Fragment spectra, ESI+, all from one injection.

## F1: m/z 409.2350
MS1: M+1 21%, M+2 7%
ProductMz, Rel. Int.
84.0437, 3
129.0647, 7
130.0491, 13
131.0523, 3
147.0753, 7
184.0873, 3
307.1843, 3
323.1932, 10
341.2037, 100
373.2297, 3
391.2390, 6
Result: Best ion formula, uncertain: C21H38KO5+. This ion alone may not settle the call. Some main peaks are unassigned, so the spectrum may be mixed. Observed at 2.1 min. CE 27.

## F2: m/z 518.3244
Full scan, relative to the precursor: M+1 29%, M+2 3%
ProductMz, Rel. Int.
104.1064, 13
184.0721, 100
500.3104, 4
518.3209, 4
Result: Ion C26H49NO7P+, likely [M+H]+ of C26H48NO7P; structure open. (p = 0.89). Observed at 2.1 min. CE 27.
Assigned peaks: 104.1064 = C5H14NO+; 184.0721 = C5H15NO4P+; 518.3209 = precursor

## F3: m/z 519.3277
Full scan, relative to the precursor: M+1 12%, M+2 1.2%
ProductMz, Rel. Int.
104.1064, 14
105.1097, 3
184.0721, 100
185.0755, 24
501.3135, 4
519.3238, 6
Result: Probably LPC 18:3, C26H48NO7P, as [M+H]+. The selected precursor is its M+1 isotope peak. (p = 0.80). Observed at 2.1 min. CE 27.

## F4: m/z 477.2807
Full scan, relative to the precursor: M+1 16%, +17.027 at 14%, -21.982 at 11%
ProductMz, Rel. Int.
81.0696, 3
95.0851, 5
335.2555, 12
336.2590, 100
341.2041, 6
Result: Ion formula C23H43NO7P+; adduct and structure open. The selected precursor is its M+1 isotope peak. Observed at 2.1 min. CE 27.

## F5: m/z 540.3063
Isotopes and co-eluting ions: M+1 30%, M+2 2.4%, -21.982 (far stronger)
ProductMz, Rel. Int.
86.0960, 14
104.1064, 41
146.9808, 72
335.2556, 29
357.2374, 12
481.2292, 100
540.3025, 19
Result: A weak lead: LPC 18:3, C26H48NO7P, [M+Na]+. (p = 0.63). Observed at 2.1 min. CE 27.
Assigned peaks: 86.0960 = C5H12N+; 104.1064 = C5H14NO+; 146.9808 = C2H5NaO4P+; 335.2556 = C21H35O3+; 481.2292 = C23H39NaO7P+ loss of C3H9N; 540.3025 = precursor

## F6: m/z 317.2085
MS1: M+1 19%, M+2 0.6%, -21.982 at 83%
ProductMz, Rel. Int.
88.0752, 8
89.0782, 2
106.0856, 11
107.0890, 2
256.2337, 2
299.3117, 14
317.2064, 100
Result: Ion formula C18H30NaO3+; adduct and structure open. This ion alone may not settle the call. Observed at 2.2 min. CE 27.

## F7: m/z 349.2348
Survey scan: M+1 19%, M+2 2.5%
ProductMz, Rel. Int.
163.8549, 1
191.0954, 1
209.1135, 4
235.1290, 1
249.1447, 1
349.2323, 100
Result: Best ion formula, uncertain: C19H34NaO4+. (p = 0.71). Observed at 2.2 min. CE 27.
Assigned peaks: 209.1135 = C10H18NaO3+; 235.1290 = C12H20NaO3+; 249.1447 = C13H22NaO3+; 349.2323 = precursor

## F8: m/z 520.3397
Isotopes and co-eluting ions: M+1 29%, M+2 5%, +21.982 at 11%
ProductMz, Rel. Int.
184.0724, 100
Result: Ion C26H51NO7P+, likely [M+H]+ of C26H50NO7P; structure open. (p = 0.83). Observed at 2.2 min. CE 27.
Assigned peaks: 184.0724 = C5H15NO4P+

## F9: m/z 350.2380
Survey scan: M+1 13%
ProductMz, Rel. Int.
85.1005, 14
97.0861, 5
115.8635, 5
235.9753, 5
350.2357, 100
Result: Best ion formula, uncertain: C19H34NaO4+. The selected precursor is its M+1 isotope peak. Observed at 2.2 min. CE 27.

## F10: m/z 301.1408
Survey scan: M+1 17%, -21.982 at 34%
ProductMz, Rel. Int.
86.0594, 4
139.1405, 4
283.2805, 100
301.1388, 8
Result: Ion formula C16H22NaO4+; adduct and structure open. This ion alone may not settle the call. Some main peaks are unassigned, so the spectrum may be mixed. Observed at 2.2 min. CE 27.

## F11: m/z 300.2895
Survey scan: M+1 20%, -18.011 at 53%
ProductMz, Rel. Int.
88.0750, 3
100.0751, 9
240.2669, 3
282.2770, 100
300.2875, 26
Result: A weak lead: SPB 18:1;O2, C18H37NO2, [M+H]+. (p = 0.58). Observed at 2.2 min. CE 27.
Assigned peaks: 100.0751 = C5H10NO+; 282.2770 = C18H36NO+ loss of H2O; 300.2875 = precursor

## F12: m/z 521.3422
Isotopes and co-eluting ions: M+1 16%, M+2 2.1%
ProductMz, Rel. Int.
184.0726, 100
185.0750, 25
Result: Probably LPC 18:2, C26H50NO7P, as [M+H]+. The selected precursor is its M+1 isotope peak. (p = 0.78). Observed at 2.2 min. CE 27.

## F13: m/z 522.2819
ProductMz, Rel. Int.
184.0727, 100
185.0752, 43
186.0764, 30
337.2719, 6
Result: A weak lead: LPS 18:2, C24H44NO9P, [M+H]+. A better scan would help confirm this. (p = 0.55) The spectrum may be mixed. Observed at 2.2 min. CE 27.
Assigned peaks: 184.0727 = C5H15NO4P+; 337.2719 = C21H37O3+

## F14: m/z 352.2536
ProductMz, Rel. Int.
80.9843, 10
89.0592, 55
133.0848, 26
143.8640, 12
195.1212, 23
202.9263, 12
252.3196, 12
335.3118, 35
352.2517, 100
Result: Small ions: 133.0848 C6H13O3+, 89.0592 C4H9O2+. Often a marker: 133.0848 (polyethylene glycol unit), 89.0592 (polyethylene glycol unit); isomers are possible. Observed at 2.2 min. CE 27.

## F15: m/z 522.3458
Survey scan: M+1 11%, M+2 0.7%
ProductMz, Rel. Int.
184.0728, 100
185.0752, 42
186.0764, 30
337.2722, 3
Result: A weak lead: LPC 18:2, C26H50NO7P, [M+H]+. The selected precursor is its M+2 isotope peak. (p = 0.66). Observed at 2.2 min. CE 27.

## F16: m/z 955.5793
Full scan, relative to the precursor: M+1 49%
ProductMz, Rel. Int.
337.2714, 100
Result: Best ion formula, uncertain: C46H89N2O14P2+. (p = 0.66). Observed at 2.3 min. CE 27.
Assigned peaks: 337.2714 = C21H37O3+

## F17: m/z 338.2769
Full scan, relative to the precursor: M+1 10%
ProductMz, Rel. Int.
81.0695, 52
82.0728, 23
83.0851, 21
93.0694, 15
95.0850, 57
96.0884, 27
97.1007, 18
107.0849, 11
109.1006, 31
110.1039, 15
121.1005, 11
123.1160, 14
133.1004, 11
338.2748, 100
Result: A weak lead: MG 18:2, C21H38O4, [M+H-H2O]+. The selected precursor is its M+1 isotope peak. (p = 0.54). Observed at 2.3 min. CE 27.

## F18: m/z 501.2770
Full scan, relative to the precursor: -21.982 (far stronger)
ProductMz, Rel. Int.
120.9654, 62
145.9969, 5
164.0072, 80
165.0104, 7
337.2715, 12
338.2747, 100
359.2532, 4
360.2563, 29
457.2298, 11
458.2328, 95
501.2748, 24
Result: Best ion formula, uncertain: C23H44NNaO7P+. The selected precursor is its M+1 isotope peak. Observed at 2.3 min. CE 27.

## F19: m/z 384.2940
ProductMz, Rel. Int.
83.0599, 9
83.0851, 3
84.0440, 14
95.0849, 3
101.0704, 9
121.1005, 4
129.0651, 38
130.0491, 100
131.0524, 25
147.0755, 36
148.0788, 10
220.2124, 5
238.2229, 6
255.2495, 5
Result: A weak lead: FA 16:1 amide of glutamine, C21H38N2O4, [M+H]+. The selected precursor is its M+1 isotope peak. (p = 0.54). Observed at 2.3 min. CE 27.

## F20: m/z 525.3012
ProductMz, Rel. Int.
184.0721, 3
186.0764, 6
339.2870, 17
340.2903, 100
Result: Ion formula C24H47NO9P+; adduct and structure open. The selected precursor is its M+1 isotope peak. Observed at 2.3 min. CE 27.

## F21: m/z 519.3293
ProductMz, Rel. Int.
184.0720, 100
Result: Best ion formula, uncertain: C26H49NO7P+. The selected precursor is its M+1 isotope peak. (p = 0.52). Observed at 2.3 min. CE 27.

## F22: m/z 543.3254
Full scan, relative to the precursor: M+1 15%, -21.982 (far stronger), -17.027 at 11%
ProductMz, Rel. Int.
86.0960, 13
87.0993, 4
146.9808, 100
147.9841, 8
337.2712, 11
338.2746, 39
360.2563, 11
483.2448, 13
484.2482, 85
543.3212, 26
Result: Probably LPC 18:2, C26H50NO7P, as [M+Na]+. The selected precursor is its M+1 isotope peak. (p = 0.85). Observed at 2.3 min. CE 27.

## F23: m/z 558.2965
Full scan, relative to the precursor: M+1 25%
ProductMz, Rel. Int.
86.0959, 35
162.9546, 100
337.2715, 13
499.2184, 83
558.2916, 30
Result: Ion C26H50KNO7P+, likely [M+K]+ of C26H50NO7P; structure open. (p = 0.75). Observed at 2.3 min. CE 27.
Assigned peaks: 86.0959 = C5H12N+; 162.9546 = C2H5KO4P+; 337.2715 = C21H37O3+; 499.2184 = C23H41KO7P+ loss of C3H9N; 558.2916 = precursor

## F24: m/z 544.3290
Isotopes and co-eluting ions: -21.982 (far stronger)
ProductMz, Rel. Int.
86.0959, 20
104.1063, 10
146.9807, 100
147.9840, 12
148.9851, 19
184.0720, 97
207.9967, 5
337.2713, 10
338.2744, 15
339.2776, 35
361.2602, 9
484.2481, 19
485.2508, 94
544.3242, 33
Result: Best ion formula, uncertain: C26H50NNaO7P+. Class: Glycerophospholipids. The selected precursor is its M+2 isotope peak. (p = 0.85). Observed at 2.3 min. CE 27.

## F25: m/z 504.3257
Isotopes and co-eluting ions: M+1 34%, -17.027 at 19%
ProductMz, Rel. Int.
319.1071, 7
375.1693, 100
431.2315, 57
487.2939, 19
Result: Best ion formula, uncertain: C29H47NO4P+. (p = 0.59). Observed at 2.4 min. CE 27.
Ranked candidates for C29H43O4P [M+NH4]+: CC(C)(C)c1cc2c(c(C(C)(C)C)c1)OP(=O)(O)Oc1c(cc(C(C)(C)C)cc1C(C)(C)C)C2 (0.47); none of these (0.53)
Assigned peaks: 319.1071 = C17H20O4P+; 375.1693 = C21H28O4P+; 431.2315 = C25H36O4P+ loss of C4H11N; 487.2939 = C29H44O4P+ loss of NH3

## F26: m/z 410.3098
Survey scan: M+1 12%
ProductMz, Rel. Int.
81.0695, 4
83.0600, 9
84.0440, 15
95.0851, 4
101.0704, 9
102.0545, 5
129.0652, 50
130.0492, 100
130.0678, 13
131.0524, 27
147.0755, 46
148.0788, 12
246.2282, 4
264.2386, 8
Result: A weak lead: FA 18:2 amide of glutamine, C23H40N2O4, [M+H]+. The selected precursor is its M+1 isotope peak. (p = 0.51). Observed at 2.4 min. CE 27.

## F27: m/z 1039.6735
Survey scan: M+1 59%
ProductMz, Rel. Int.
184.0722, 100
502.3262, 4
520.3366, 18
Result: Best ion formula, uncertain: C52H101N2O14P2+. (p = 0.84). Observed at 2.4 min. CE 27.
Assigned peaks: 184.0722 = C5H15NO4P+

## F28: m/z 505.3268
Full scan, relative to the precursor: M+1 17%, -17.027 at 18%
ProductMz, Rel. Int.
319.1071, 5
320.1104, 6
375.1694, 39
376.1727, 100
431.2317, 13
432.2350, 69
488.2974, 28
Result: Best ion formula, uncertain: C29H47NO4P+. The selected precursor is its M+1 isotope peak. Observed at 2.4 min. CE 27.

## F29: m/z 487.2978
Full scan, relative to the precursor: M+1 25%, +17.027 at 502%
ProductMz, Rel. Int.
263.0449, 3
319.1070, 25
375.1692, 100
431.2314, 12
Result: [M+H]+ of C29H43O4P; best candidate, uncertain: CC(C)(C)c1cc2c(c(C(C)(C)C)c1)OP(=O)(O)Oc1c(cc(C(C)(C)C)cc1C(C)(C)C)C2. Class: Organic phosphoric acids and derivatives. (p = 0.54). Observed at 2.4 min. CE 27.
Ranked candidates for C29H43O4P [M+H]+: CC(C)(C)c1cc2c(c(C(C)(C)C)c1)OP(=O)(O)Oc1c(cc(C(C)(C)C)cc1C(C)(C)C)C2 (0.54); CC(C)(C)c1ccc2c(C(C)(C)C)c1Cc1c(C(C)(C)C)ccc(c1C(C)(C)C)OP(=O)(O)O2 (0.04); COP1(=O)Oc2c(cc(C(C)(C)C)cc2C(C)(C)C)-c2cc(C(C)(C)C)cc(C(C)(C)C)c2O1 (0.04); CC(C)(C)c1cc2c(c(C(C)(C)C)c1)Cc1c(cc(C(C)(C)C)cc1C(C)(C)C)OP(=O)(O)O2 (0.04); none of these (0.34)
Assigned peaks: 319.1070 = C17H20O4P+; 375.1692 = C21H28O4P+; 431.2314 = C25H36O4P+ loss of C4H8

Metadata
Organism: Helicoverpa armigera
Instrument: Thermo Fusion Tribrid Orbitrap
Sample: method: positive mode; material: whole larvae; time: late response (48 h); medium: artificial diet; treatment: artificial diet with rCanPI-7 protease inhibitor; chromatography: Reversed phase; ACQUITY UPLC HSS T3 (100 x 2.1mm,1.8um)
Dataset: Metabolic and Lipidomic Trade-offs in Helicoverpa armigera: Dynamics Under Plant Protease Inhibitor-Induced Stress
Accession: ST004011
